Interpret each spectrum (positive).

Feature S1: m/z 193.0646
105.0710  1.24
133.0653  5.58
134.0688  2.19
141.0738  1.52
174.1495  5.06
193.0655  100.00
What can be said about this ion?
Small ions: 105.0710 C8H9+. No confident formula. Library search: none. Eluted at 3.3 min.

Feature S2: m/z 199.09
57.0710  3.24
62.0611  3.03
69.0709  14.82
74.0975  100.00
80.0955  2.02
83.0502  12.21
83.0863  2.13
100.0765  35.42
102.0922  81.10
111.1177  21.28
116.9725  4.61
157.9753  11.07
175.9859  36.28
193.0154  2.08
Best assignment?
Small ions: 111.1177 C8H15+, 100.0765 C5H10NO+, 83.0502 C5H7O+. No confident formula. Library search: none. Eluted at 3.2 min.

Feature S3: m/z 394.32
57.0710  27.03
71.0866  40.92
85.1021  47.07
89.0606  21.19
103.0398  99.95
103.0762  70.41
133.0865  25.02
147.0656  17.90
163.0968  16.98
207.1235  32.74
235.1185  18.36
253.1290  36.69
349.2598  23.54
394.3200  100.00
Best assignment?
Small ions: 133.0865 C6H13O3+, 103.0762 C5H11O2+, 103.0398 C4H7O3+, 89.0606 C4H9O2+, 85.1021 C6H13+. No confident formula. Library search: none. Eluted at 2.6 min.

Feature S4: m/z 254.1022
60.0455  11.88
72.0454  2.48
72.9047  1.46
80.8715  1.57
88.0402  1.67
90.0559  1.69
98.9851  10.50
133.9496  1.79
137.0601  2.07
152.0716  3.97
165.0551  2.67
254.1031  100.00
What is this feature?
Small ions: 152.0716 C8H10NO2+, 90.0559 C3H8NO2+, 88.0402 C3H6NO2+, 72.0454 C3H6NO+. No confident formula. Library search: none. Eluted at 3.1 min.

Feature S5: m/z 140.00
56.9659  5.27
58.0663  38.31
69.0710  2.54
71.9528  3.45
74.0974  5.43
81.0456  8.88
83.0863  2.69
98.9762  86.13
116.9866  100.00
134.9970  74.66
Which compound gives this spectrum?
Likely inorganic or metal-containing ion. Eluted at 3.1 min.

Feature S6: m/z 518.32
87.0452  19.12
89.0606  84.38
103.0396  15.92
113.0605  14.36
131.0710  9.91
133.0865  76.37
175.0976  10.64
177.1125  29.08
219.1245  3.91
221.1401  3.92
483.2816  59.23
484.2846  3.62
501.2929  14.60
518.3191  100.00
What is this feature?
Small ions: 133.0865 C6H13O3+, 131.0710 C6H11O3+, 113.0605 C6H9O2+, 103.0396 C4H7O3+, 89.0606 C4H9O2+. No confident formula. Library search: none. Eluted at 2.8 min.

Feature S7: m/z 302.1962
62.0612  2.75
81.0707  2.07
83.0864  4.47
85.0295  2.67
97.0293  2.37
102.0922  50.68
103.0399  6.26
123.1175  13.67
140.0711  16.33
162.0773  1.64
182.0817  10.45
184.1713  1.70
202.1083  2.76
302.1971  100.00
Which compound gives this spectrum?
Small ions: 140.0711 C7H10NO2+, 123.1175 C9H15+, 103.0399 C4H7O3+, 102.0922 C5H12NO+, 83.0864 C6H11+. No confident formula. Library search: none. Eluted at 2.8 min.

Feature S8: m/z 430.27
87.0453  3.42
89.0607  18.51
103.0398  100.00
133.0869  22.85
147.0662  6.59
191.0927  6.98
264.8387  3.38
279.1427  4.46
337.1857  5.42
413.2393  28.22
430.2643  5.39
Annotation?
Small ions: 133.0869 C6H13O3+, 103.0398 C4H7O3+, 89.0607 C4H9O2+. No confident formula. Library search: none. Eluted at 3.2 min.

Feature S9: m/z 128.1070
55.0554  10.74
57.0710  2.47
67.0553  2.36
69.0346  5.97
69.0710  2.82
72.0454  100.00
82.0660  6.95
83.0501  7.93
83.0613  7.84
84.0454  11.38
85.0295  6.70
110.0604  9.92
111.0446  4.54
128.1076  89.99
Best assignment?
Small ions: 84.0454 C4H6NO+, 83.0613 C4H7N2+, 83.0501 C5H7O+, 82.0660 C5H8N+. No confident formula. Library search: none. Eluted at 2.7 min.

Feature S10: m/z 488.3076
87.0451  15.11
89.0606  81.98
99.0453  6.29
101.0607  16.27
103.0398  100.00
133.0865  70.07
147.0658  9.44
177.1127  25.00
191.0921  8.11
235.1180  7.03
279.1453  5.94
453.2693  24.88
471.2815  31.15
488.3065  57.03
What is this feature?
Small ions: 133.0865 C6H13O3+, 103.0398 C4H7O3+, 101.0607 C5H9O2+, 89.0606 C4H9O2+, 87.0451 C4H7O2+. No confident formula. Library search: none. Eluted at 2.8 min.

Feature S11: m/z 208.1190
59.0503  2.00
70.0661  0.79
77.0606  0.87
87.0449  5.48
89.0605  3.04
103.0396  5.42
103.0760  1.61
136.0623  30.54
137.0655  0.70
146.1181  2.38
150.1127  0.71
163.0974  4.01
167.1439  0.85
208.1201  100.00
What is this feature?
Small ions: 146.1181 C7H16NO2+, 136.0623 C5H6N5+, 103.0760 C5H11O2+, 103.0396 C4H7O3+, 89.0605 C4H9O2+, 87.0449 C4H7O2+. No confident formula. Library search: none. Eluted at 2.7 min.

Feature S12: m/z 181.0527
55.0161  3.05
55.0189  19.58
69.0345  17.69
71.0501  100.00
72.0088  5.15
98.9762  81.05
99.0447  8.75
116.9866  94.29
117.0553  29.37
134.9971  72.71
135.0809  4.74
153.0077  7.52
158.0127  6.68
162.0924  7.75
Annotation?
Small ions: 117.0553 C5H9O3+, 71.0501 C4H7O+. No confident formula. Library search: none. Eluted at 3.0 min.

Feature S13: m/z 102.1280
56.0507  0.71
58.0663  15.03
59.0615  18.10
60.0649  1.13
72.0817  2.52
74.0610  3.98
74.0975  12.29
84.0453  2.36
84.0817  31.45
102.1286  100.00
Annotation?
Small ions: 72.0817 C4H10N+. No confident formula. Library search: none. Eluted at 3.0 min.

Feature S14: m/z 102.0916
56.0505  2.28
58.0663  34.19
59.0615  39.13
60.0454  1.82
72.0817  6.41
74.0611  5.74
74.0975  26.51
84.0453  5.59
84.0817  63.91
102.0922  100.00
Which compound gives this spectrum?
Small ions: 84.0817 C5H10N+, 74.0611 C3H8NO+, 72.0817 C4H10N+. No confident formula. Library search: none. Eluted at 3.0 min.

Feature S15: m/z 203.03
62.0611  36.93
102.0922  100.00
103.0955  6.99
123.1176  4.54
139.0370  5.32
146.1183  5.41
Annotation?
No confident formula. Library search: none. Eluted at 3.0 min.

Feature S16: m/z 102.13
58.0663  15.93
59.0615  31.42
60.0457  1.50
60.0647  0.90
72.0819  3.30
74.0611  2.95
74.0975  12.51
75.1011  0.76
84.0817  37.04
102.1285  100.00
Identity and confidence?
No confident formula. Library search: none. Eluted at 3.2 min.

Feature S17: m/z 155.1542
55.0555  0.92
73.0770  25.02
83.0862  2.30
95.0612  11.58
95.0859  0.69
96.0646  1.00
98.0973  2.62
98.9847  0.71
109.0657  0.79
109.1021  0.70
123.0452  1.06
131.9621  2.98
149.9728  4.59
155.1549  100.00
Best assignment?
Small ions: 98.0973 C6H12N+, 83.0862 C6H11+, 73.0770 C3H9N2+. No confident formula. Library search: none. Eluted at 3.0 min.

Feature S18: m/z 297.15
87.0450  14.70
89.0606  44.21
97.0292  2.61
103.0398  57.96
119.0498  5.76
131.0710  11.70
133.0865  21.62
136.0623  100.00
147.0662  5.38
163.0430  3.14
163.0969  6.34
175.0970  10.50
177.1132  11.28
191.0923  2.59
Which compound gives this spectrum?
Probably not a sample metabolite as such: magnesium adduct ion, MgC10H24N3O4Na+. Eluted at 2.8 min.

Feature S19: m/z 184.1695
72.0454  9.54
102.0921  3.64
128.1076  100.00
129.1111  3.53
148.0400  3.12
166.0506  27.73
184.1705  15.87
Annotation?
Small ions: 128.1076 C7H14NO+. No confident formula. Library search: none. Eluted at 2.7 min.

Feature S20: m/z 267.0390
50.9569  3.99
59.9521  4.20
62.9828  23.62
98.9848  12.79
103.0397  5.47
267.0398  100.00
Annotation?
Likely inorganic or metal-containing ion. Eluted at 3.3 min.

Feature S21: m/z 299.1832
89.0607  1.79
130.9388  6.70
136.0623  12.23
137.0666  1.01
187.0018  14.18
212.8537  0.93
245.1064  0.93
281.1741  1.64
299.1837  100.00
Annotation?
Small ions: 136.0623 C5H6N5+, 89.0607 C4H9O2+. No confident formula. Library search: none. Eluted at 2.9 min.

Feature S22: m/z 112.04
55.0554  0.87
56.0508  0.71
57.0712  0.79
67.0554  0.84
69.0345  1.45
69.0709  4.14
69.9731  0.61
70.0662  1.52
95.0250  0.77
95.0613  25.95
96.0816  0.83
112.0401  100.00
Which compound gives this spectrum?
Small ions: 69.0345 C4H5O+. No confident formula. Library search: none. Eluted at 3.2 min.

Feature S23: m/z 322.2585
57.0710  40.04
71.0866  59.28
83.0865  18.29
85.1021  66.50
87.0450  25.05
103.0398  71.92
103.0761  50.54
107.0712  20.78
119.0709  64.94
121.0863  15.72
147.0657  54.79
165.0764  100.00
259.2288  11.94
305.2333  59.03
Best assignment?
Small ions: 121.0863 C5H13O3+, 119.0709 C5H11O3+, 107.0712 C4H11O3+, 103.0761 C5H11O2+, 103.0398 C4H7O3+, 87.0450 C4H7O2+, 85.1021 C6H13+, 83.0865 C6H11+. No confident formula. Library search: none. Eluted at 2.6 min.

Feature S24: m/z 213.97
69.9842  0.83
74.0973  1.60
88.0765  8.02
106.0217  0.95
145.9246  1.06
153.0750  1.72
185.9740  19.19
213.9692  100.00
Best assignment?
No confident formula. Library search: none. Eluted at 2.9 min.

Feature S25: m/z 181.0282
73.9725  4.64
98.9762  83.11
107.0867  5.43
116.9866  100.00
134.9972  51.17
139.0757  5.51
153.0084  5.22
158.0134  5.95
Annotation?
Probably not a sample metabolite as such: calcium adduct ion, CaC6H9N2O2+. Eluted at 3.3 min.

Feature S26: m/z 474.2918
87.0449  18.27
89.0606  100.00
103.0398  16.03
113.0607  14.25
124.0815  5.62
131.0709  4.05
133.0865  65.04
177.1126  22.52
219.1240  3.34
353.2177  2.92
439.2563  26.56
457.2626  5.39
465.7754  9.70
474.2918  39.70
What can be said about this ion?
Small ions: 133.0865 C6H13O3+, 113.0607 C6H9O2+, 103.0398 C4H7O3+, 89.0606 C4H9O2+, 87.0449 C4H7O2+. No confident formula. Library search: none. Eluted at 2.9 min.

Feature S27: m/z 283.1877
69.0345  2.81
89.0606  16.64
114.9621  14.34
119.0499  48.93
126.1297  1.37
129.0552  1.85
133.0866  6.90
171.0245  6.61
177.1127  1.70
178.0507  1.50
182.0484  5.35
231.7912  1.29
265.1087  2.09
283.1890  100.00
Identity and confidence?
Small ions: 133.0866 C6H13O3+, 89.0606 C4H9O2+, 69.0345 C4H5O+. No confident formula. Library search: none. Eluted at 2.7 min.

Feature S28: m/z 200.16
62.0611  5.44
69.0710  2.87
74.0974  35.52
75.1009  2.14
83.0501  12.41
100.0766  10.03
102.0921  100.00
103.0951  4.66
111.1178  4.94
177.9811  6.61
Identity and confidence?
No confident formula. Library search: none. Eluted at 3.1 min.

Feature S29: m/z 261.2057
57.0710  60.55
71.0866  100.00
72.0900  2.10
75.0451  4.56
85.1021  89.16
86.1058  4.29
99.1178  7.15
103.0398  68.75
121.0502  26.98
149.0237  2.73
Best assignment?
Small ions: 121.0502 C4H9O4+, 103.0398 C4H7O3+, 99.1178 C7H15+, 85.1021 C6H13+. No confident formula. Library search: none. Eluted at 2.6 min.

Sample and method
Species: Sphingomonas_sp
Instrument: Q Exactive
Preparation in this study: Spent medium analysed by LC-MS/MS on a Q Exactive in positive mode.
Strain: URHD0057
Treatment: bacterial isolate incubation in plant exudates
Method: Q Exactive, positive mode, LC-MS/MS
Material: spent medium
Dataset: Avena isolates exudates uptake
